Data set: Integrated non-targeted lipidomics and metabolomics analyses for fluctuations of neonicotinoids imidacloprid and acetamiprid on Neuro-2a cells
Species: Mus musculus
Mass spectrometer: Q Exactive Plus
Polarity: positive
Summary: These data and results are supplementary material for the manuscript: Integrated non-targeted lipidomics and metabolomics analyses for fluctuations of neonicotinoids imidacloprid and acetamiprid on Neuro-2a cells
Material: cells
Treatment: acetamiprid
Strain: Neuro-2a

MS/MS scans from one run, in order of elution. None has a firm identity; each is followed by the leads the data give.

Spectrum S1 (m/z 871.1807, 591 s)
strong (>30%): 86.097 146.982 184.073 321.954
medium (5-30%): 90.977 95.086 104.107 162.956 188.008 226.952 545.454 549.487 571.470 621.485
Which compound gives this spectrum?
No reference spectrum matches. No formula scored well. Small ions: 104.107 C5H14NO+, 95.086 C7H11+, 86.097 C5H12N+.

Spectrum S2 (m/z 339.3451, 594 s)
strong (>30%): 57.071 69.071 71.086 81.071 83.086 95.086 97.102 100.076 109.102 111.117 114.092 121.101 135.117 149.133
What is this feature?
Probably FA 22:1 amide, C22H43NO, as [M+H]+. What was isolated is the M+1 isotope of that ion.

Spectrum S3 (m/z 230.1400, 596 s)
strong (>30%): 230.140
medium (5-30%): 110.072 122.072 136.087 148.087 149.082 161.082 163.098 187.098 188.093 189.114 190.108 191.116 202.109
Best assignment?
Best ion formula, uncertain: C12H16N5+.
Assigned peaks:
110.072: C5H8N3+
122.072: C6H8N3+
136.087: C7H10N3+ (C5H6N2 lost)
148.087: C8H10N3+ (C4H6N2 lost)
149.082: C7H9N4+ (C5H7N lost)
161.082: C8H9N4+ (C4H7N lost)
163.098: C8H11N4+ (C4H5N lost)
187.098: C10H11N4+ (C2H5N lost)
188.093: C9H10N5+ (C3H6 lost)
189.114: C10H13N4+ (C2H3N lost)
190.108: C9H12N5+ (C3H4 lost)
191.116: C9H13N5+•
202.109: C10H12N5+ (C2H4 lost)
230.140: precursor

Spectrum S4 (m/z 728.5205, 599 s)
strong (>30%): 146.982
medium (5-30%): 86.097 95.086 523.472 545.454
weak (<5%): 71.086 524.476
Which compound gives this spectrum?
Likely formula C38H76NO8P ([M+Na]+, ion C38H76NNaO8P+).
Assigned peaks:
71.086: C5H11+
86.097: C5H12N+
95.086: C7H11+
146.982: C2H5NaO4P+
545.454: C33H62NaO4+

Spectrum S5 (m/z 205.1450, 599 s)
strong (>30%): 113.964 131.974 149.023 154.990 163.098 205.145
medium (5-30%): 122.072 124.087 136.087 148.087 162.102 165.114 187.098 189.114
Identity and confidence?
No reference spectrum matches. No formula scored well. Precursor loses C3H6 to 163.098. Small ions: 162.102 C9H12N3+, 148.087 C8H10N3+, 136.087 C7H10N3+, 124.087 C6H10N3+, 122.072 C6H8N3+.

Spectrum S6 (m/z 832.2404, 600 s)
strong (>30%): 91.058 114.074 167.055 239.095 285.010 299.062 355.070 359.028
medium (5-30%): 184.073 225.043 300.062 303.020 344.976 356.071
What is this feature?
Reads as siloxane background ion.

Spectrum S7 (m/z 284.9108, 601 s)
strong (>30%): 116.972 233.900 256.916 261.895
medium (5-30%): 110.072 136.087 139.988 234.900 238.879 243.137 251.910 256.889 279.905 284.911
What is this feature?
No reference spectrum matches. No formula scored well. Precursor loses CO to 256.916.

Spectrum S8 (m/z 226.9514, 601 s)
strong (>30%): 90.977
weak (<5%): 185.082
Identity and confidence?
Likely salt cluster ion: C3H3O6Na4+.

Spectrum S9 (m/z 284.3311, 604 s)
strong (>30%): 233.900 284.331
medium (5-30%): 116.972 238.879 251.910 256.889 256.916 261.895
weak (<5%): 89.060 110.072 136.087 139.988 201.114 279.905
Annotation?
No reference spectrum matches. No formula scored well.

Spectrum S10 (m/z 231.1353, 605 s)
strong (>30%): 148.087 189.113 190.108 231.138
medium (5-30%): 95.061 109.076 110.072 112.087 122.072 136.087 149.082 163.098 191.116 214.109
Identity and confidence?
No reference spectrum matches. No formula scored well. Precursor loses NH3 to 214.109. Small ions: 148.087 C8H10N3+, 136.087 C7H10N3+, 122.072 C6H8N3+, 112.087 C5H10N3+, 110.072 C5H8N3+, 109.076 C6H9N2+, 95.061 C5H7N2+.

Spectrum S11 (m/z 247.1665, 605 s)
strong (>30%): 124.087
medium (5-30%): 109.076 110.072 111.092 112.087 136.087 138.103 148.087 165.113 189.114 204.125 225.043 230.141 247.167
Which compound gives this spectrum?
Best ion formula, uncertain: C12H19N6+.
Assigned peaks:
109.076: C6H9N2+
110.072: C5H8N3+
111.092: C6H11N2+
112.087: C5H10N3+
124.087: C6H10N3+
136.087: C7H10N3+
138.103: C7H12N3+
148.087: C8H10N3+ (C4H9N3 lost)
165.113: C8H13N4+ (C4H6N2 lost)
189.114: C10H13N4+ (C2H6N2 lost)
204.125: C10H14N5+ (C2H5N lost)
230.141: C12H16N5+ (NH3 lost)
247.167: precursor

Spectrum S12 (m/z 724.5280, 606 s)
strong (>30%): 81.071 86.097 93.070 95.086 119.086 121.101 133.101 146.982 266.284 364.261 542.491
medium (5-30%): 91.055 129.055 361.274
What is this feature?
Composition C41H75NO7P+; not identified further.
Assigned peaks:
81.071: C6H9+
86.097: C5H12N+
91.055: C7H7+
93.070: C7H9+
95.086: C7H11+
119.086: C9H11+
121.101: C9H13+
129.055: C6H9O3+
133.101: C10H13+
266.284: C18H36N+
361.274: C23H37O3+
364.261: C18H39NO4P+

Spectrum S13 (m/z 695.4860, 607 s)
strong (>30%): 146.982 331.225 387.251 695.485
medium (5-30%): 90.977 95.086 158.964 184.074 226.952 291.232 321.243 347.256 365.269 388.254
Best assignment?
Composition C41H68NaO7+; not identified further.
Assigned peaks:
95.086: C7H11+
184.074: C9H12O4+•
291.232: C19H31O2+
321.243: C20H33O3+
331.225: C19H32NaO3+
347.256: C20H36NaO3+
387.251: C22H36NaO4+
695.485: precursor

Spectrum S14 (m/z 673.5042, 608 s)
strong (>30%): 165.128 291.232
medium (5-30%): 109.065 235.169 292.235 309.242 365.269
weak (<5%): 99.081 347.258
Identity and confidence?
Tentatively CCCCCc1cc(C)c(CCCCCCCCC(=O)OCC(CO)OC(=O)CCCCCCCCc2oc(CCCCC)cc2C)o1 or a related isomer (C41H68O7, [M+H]+).
Assigned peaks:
99.081: C6H11O+
109.065: C7H9O+
165.128: C11H17O+
235.169: C15H23O2+
291.232: C19H31O2+
309.242: C19H33O3+
347.258: C22H35O3+
365.269: C22H37O4+
Ranked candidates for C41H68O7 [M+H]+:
CCCCCc1cc(C)c(CCCCCCCCC(=O)OCC(CO)OC(=O)CCCCCCCCc2oc(CCCCC)cc2C)o1, p=41%
CCCCCc1cc(C)c(CCCCCCCCC(=O)OCC(CO)OC(=O)CCCCCCCCCCc2oc(CCC)cc2C)o1, p=4%
something else, p=55%

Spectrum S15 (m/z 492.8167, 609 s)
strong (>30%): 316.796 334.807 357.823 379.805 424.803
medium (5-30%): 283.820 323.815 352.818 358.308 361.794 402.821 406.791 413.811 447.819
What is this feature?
Reads as inorganic or metal-containing ion.
